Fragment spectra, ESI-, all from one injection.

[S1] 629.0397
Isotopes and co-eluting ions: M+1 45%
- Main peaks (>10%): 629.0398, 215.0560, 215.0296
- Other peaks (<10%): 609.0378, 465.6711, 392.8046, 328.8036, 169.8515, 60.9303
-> Reads as inorganic or metal-containing ion. A better scan would help confirm this. It comes off at 4.7 min.

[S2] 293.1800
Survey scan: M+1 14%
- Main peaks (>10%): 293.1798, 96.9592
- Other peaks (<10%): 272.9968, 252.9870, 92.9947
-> Ion C14H29O4S-, likely [M-H]- of C14H30O4S; structure open. It comes off at 4.9 min.

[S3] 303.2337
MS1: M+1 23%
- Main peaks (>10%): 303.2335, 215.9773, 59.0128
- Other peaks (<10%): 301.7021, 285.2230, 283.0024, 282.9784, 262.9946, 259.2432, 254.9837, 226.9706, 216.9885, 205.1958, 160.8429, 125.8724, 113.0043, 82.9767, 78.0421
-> Ion formula C20H31O2-; adduct and structure open. It comes off at 4.6 min.

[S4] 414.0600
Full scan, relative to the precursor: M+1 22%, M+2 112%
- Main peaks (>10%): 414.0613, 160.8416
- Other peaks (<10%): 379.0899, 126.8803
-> Reads as inorganic or metal-containing ion. It comes off at 4.6 min.

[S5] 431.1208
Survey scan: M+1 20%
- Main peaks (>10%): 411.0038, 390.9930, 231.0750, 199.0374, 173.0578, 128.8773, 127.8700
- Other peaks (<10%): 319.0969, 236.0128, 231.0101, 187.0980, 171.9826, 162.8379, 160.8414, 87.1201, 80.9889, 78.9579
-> Candidate ion formulas, none certain: C19H19N4O8- (52% of fragment height). Fragments with one fitting formula: 173.0578 C6H9N2O4-. It comes off at 4.6 min.

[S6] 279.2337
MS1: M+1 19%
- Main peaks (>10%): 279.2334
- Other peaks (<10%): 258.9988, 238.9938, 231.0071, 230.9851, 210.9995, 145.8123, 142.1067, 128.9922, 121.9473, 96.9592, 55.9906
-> Ion formula probably C18H31O2-. It comes off at 4.8 min.

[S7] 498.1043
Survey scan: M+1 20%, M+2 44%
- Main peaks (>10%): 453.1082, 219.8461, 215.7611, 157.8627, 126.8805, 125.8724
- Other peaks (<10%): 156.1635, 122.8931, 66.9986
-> Reads as inorganic or metal-containing ion. It comes off at 4.2 min.

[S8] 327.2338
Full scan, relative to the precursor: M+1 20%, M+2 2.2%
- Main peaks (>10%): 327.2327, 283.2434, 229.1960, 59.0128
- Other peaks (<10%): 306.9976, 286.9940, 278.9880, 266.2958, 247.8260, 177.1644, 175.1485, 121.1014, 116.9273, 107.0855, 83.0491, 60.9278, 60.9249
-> Ion formula C22H31O2-; adduct and structure open. A better scan would help confirm this. It comes off at 4.3 min.

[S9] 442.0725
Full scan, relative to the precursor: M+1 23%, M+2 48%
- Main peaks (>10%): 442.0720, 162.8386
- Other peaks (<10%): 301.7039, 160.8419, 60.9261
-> Reads as inorganic or metal-containing ion. It comes off at 5.1 min.

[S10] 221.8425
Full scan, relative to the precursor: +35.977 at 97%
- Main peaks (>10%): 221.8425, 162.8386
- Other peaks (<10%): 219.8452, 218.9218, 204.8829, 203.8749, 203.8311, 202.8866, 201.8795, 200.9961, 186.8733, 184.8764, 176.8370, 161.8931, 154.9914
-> Reads as inorganic or metal-containing ion. It comes off at 5.1 min.

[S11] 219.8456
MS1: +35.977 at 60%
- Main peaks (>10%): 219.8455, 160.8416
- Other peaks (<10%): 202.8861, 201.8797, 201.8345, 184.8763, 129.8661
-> Reads as inorganic or metal-containing ion. It comes off at 4.5 min.

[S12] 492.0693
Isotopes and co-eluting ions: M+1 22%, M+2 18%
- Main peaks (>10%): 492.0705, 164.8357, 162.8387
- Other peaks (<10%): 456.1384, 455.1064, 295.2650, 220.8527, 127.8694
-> Reads as inorganic or metal-containing ion. It comes off at 4.3 min.

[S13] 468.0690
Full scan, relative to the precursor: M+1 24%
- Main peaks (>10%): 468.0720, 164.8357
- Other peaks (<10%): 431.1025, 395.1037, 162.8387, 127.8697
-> Reads as inorganic or metal-containing ion. It comes off at 4.6 min.

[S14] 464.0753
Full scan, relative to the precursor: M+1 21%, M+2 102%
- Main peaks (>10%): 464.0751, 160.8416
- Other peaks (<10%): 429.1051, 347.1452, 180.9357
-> Reads as inorganic or metal-containing ion. It comes off at 4.6 min.

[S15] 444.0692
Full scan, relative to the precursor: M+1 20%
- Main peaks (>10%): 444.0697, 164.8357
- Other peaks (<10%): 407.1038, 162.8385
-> Reads as inorganic or metal-containing ion. It comes off at 5.0 min.

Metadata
Organism: Danio rerio
Acquired on: Thermo Q Exactive HF-X Orbitrap
Genotype: wild type
Material: muscle
Time: 4 weeks
Method: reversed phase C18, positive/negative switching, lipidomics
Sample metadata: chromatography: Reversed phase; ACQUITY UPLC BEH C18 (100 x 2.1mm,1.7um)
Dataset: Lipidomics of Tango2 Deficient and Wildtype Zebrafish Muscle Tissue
